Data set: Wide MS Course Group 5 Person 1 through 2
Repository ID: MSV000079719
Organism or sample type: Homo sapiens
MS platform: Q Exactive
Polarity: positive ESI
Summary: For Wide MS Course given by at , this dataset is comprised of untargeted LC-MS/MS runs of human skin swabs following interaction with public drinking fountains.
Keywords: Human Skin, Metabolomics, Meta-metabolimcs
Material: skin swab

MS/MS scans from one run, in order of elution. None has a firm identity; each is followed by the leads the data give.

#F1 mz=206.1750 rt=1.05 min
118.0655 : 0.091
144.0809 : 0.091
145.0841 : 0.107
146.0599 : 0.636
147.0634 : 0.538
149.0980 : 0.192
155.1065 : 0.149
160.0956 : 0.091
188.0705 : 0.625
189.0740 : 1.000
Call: Tentative composition C10H24NO3+. Much of the strong signal is not assigned to this ion.

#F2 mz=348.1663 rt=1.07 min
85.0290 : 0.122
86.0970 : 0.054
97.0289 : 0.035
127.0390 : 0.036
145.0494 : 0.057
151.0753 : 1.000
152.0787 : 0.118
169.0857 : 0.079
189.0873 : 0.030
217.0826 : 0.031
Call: [M+NH4]+ of C15H22O8; probably COc1cc(CCO)ccc1OC1OC(CO)C(O)C(O)C1O or a near isomer. Class: Organooxygen compounds.
Assigned peaks: m/z 85.0290 C4H5O2+; m/z 145.0494 C6H9O4+; m/z 151.0753 C9H11O2+; m/z 169.0857 C9H13O3+
Ranked candidates for C15H22O8 [M+NH4]+: 0.12 COc1cc(CCO)ccc1OC1OC(CO)C(O)C(O)C1O; 0.08 COc1cc(CCOC2OC(CO)C(O)C(O)C2O)ccc1O; 0.03 COc1ccc(CCO)cc1OC1OC(CO)C(O)C(O)C1O (in silico); 0.77 not listed

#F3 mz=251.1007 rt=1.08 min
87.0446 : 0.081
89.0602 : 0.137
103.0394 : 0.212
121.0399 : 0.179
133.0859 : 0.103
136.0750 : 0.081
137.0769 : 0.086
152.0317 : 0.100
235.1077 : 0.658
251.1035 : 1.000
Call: Fragments with one fitting formula: 133.0859 C6H13O3+, 103.0394 C4H7O3+, 89.0602 C4H9O2+, 87.0446 C4H7O2+. No formula scored well. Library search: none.

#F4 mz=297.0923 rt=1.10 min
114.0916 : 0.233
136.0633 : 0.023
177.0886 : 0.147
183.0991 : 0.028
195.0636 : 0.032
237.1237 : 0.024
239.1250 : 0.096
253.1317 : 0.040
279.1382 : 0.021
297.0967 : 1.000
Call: Fragments with one fitting formula: 114.0916 C6H12NO+. No formula scored well. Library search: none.

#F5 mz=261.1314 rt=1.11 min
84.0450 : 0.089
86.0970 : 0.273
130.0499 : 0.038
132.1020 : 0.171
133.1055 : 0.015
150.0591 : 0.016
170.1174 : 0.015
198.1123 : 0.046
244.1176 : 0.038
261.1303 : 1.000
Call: Fragments with one fitting formula: 132.1020 C6H14NO2+, 86.0970 C5H12N+, 84.0450 C4H6NO+. No formula scored well. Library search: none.

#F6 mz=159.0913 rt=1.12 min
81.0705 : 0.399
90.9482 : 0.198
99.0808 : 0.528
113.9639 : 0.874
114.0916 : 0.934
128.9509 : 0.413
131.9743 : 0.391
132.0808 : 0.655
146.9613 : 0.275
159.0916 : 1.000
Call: Tentative composition C10H11N2+. This scan alone may not settle the call. Much of the strong signal is not assigned to this ion.

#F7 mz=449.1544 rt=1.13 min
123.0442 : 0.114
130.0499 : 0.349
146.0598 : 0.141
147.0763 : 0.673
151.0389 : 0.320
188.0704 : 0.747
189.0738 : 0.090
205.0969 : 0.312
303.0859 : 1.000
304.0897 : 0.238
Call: C21H25N2O9+; most likely C21H24N2O9 as [M+H]+. No structure assigned.
Assigned peaks: m/z 123.0442 C7H7O2+; m/z 130.0499 C5H8NO3+; m/z 146.0598 C9H8NO+; m/z 147.0763 C5H11N2O3+; m/z 151.0389 C8H7O3+; m/z 188.0704 C11H10NO2+; m/z 205.0969 C11H13N2O2+; m/z 303.0859 C16H15O6+
Ranked candidates for C21H24N2O9 [M+H]+: 0.15 NC(=O)CCC(NCc1c(O)cc(O)c2c1OC(c1ccc(O)c(O)c1)C(O)C2)C(=O)O (in silico); 0.85 not listed

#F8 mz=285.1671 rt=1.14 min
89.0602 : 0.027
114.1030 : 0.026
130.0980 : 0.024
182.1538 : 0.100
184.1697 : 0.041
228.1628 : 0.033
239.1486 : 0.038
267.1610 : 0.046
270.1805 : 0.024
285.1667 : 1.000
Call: Fragments with one fitting formula: 89.0602 C4H9O2+. No formula scored well. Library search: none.

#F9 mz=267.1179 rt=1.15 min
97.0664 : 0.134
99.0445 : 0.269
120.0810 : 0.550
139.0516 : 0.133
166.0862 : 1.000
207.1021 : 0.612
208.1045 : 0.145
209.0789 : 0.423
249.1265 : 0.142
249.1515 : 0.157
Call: Fragments with one fitting formula: 120.0810 C8H10N+, 99.0445 C5H7O2+. No formula scored well. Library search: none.

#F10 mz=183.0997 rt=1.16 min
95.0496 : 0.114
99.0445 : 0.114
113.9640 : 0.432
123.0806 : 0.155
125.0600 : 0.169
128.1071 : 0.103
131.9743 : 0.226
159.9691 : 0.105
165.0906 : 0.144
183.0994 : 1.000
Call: Fragments with one fitting formula: 125.0600 C7H9O2+. No formula scored well. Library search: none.

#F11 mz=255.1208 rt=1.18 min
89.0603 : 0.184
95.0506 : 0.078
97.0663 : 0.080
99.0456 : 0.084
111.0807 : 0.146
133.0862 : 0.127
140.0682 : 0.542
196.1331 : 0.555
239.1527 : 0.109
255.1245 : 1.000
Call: Fragments with one fitting formula: 133.0862 C6H13O3+, 111.0807 C7H11O+, 89.0603 C4H9O2+. No formula scored well. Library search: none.

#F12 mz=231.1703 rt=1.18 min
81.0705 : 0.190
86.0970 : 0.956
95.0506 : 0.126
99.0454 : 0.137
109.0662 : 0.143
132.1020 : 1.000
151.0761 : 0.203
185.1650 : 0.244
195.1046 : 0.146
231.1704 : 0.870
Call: C11H23N2O3+; most likely C11H22N2O3 as [M+H]+. No structure assigned. Class: Carboxylic acids and derivatives. This scan alone may not settle the call.
Assigned peaks: m/z 81.0705 C6H9+; m/z 86.0970 C5H12N+; m/z 132.1020 C6H14NO2+ loss of C5H9NO; m/z 185.1650 C10H21N2O+ loss of CH2O2; m/z 231.1704 C11H23N2O3+ precursor

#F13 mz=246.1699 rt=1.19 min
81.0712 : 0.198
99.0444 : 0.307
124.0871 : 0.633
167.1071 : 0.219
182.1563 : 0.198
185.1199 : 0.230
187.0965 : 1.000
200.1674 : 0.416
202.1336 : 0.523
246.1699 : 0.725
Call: The ion is C12H24NO4+.

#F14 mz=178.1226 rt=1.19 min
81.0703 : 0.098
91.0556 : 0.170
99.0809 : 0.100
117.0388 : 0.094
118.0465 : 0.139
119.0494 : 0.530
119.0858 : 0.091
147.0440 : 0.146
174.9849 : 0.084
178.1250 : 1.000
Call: Losses from the precursor: C3H9N to 119.0494. Fragments with one fitting formula: 119.0858 C9H11+, 99.0809 C6H11O+, 81.0703 C6H9+. No formula scored well. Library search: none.

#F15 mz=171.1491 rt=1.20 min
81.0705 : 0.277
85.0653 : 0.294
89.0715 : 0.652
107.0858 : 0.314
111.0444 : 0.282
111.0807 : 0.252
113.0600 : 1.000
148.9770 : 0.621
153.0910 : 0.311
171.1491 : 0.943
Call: Tentative composition C9H19N2O+. This scan alone may not settle the call.

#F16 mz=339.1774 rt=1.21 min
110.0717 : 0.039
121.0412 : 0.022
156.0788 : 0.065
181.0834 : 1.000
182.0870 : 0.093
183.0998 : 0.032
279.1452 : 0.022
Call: No formula scored well. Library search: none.

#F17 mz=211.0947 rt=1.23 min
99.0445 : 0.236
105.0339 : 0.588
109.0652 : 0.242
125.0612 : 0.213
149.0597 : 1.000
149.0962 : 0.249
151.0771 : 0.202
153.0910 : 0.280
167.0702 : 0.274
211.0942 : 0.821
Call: Tentative composition C9H16NaO4+. This spectrum alone may not be enough to confirm it.

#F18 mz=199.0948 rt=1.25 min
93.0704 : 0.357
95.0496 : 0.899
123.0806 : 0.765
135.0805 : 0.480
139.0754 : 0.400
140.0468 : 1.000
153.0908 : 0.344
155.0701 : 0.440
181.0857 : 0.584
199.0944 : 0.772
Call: Fragments with one fitting formula: 135.0805 C9H11O+. No formula scored well. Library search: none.

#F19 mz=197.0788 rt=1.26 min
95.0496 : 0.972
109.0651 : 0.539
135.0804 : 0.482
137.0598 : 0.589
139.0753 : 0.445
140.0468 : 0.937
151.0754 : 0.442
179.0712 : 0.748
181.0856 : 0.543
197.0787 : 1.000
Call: Tentative composition C8H14NaO4+. This spectrum alone may not be enough to confirm it.

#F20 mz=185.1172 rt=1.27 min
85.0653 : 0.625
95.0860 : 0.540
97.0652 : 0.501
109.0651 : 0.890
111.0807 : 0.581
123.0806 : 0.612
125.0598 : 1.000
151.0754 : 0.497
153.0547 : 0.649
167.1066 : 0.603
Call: C10H17O3+; most likely C10H16O3 as [M+H]+. No structure assigned.
Assigned peaks: m/z 85.0653 C5H9O+; m/z 95.0860 C7H11+ loss of C3H6O3; m/z 97.0652 C6H9O+ loss of C4H8O2; m/z 109.0651 C7H9O+ loss of C3H8O2; m/z 111.0807 C7H11O+ loss of C3H6O2; m/z 125.0598 C7H9O2+ loss of C3H8O; m/z 151.0754 C9H11O2+ loss of CH6O; m/z 167.1066 C10H15O2+ loss of H2O

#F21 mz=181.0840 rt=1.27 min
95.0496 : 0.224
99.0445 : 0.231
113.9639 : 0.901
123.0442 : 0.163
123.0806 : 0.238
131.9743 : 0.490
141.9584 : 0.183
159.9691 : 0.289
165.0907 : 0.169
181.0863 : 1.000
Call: Fragments with one fitting formula: 123.0442 C7H7O2+, 99.0445 C5H7O2+. No formula scored well. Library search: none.

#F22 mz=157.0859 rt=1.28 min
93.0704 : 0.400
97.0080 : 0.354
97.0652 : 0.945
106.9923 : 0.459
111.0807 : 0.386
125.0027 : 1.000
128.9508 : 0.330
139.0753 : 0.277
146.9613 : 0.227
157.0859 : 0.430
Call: C8H13O3+; most likely C8H12O3 as [M+H]+. No structure assigned.

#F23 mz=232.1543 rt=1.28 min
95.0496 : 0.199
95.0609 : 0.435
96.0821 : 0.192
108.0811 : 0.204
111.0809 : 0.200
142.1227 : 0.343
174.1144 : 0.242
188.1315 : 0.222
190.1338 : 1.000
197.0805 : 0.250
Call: Tentative composition C11H22NO4+. Much of the strong signal is not assigned to this ion.

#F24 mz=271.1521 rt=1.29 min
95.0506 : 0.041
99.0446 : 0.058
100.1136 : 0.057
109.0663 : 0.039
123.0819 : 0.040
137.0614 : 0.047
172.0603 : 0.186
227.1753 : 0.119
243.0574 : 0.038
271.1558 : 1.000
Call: No formula scored well. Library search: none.

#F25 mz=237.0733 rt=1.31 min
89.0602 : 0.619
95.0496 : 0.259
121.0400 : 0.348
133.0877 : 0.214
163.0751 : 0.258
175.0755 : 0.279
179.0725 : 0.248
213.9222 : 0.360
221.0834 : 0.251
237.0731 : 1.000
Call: C10H14NaO5+; most likely C10H14O5 as [M+Na]+. No structure assigned.

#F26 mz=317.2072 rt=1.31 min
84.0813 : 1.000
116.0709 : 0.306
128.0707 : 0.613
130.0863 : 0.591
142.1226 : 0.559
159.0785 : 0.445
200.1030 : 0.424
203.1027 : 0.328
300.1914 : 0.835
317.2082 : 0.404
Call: Fragments with one fitting formula: 142.1226 C8H16NO+, 130.0863 C6H12NO2+, 128.0707 C6H10NO2+, 116.0709 C5H10NO2+, 84.0813 C5H10N+. No formula scored well. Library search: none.

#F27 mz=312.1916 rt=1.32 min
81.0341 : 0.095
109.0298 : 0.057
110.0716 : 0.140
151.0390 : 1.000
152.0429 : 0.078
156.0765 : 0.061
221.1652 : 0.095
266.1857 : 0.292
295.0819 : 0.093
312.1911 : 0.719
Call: C15H26N3O4+; most likely C15H25N3O4 as [M+H]+. No structure assigned. Class: Carboxylic acids and derivatives.
Assigned peaks: m/z 81.0341 C5H5O+; m/z 110.0716 C5H8N3+; m/z 151.0390 C8H7O3+; m/z 156.0765 C6H10N3O2+; m/z 221.1652 C13H21N2O+ loss of C2H5NO3; m/z 266.1857 C14H24N3O2+ loss of CH2O2; m/z 312.1911 C15H26N3O4+ precursor
Ranked candidates for C15H25N3O4 [M+H]+: 0.09 CCCCCC1OC(O)CC1n1cnc(CC(N)C(=O)O)c1; 0.06 O=C(CCCCCCCCO)NC(Cc1cnc[nH]1)C(=O)O (in silico); 0.85 not listed

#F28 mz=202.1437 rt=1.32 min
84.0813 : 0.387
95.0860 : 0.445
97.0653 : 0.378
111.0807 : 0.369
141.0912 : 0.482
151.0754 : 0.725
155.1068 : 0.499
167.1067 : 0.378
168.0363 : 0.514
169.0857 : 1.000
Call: Tentative composition C10H20NO3+.

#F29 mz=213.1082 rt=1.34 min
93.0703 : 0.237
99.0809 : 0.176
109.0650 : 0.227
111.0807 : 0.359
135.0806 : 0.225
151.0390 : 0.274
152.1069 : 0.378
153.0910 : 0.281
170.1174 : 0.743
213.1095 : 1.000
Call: No formula scored well. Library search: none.

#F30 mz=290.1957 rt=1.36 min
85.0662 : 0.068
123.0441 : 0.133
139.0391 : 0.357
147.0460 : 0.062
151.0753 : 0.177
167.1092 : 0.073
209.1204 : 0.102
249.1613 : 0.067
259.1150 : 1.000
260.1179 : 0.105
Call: No formula scored well. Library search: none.

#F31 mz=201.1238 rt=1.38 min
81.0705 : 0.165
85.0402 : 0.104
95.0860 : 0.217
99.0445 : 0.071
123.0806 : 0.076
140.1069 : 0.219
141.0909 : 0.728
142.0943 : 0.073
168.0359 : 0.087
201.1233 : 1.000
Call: C9H17N2O3+; most likely C9H16N2O3 as [M+H]+. No structure assigned.
Assigned peaks: m/z 81.0705 C6H9+; m/z 85.0402 C3H5N2O+; m/z 95.0860 C7H11+; m/z 99.0445 C5H7O2+; m/z 140.1069 C8H14NO+ loss of CH3NO2; m/z 141.0909 C8H13O2+ loss of CH4N2O; m/z 201.1233 C9H17N2O3+ precursor

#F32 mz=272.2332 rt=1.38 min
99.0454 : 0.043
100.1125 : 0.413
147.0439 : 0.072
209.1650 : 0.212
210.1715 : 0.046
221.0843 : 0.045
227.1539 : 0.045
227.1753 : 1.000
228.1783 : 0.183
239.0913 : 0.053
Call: Losses from the precursor: C2H7N to 227.1753. Fragments with one fitting formula: 100.1125 C6H14N+. Candidate ion formulas, none certain: C14H30N3O2+ (42% of fragment height). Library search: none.

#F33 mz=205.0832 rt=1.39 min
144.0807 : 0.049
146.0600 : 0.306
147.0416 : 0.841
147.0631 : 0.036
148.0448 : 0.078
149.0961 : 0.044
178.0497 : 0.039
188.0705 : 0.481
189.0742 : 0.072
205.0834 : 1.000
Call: Tentative composition C10H14NaO3+.
Assigned peaks: m/z 147.0416 C7H8NaO2+ loss of C3H6O; m/z 205.0834 C10H14NaO3+ precursor

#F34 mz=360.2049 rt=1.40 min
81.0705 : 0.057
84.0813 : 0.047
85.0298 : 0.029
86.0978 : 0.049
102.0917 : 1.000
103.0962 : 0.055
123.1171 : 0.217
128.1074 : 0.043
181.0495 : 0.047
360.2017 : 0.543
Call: Fragments with one fitting formula: 123.1171 C9H15+, 102.0917 C5H12NO+, 81.0705 C6H9+. Candidate ion formulas, none certain: C16H31N3O4P+ (62% of fragment height). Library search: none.
